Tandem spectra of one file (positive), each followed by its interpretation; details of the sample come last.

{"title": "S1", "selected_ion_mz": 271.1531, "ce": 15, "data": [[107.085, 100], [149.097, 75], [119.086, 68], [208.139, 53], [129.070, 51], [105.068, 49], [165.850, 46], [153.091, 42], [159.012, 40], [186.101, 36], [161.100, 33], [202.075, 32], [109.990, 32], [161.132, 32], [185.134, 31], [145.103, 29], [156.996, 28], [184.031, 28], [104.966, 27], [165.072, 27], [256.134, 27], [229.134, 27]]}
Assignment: Best ion formula, uncertain: C14H23O5+. Some main peaks are unassigned, so the spectrum may be mixed. Retention 252 s.

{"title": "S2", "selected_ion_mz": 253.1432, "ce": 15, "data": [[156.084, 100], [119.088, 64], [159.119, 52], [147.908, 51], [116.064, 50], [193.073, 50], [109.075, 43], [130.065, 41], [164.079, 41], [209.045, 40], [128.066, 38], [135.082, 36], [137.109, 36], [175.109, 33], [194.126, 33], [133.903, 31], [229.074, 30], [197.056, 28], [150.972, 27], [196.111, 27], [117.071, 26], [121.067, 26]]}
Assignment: Best ion formula, uncertain: C14H21O4+. Another ion of the same compound would help confirm this. Some main peaks are unassigned, so the spectrum may be mixed. Retention 253 s.

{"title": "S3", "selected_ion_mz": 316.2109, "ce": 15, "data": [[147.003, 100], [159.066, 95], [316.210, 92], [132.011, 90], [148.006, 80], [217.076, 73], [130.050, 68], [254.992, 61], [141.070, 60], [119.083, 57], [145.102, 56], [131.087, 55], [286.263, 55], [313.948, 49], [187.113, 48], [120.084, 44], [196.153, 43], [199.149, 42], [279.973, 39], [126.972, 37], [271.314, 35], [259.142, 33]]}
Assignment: Low-mass fragments fit 145.102 C11H13+, 131.087 C10H11+, 130.050 C5H8NO3+. Formula: undetermined. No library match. Retention 284 s.

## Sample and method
Instrument: Waters SYNAPT G2-S
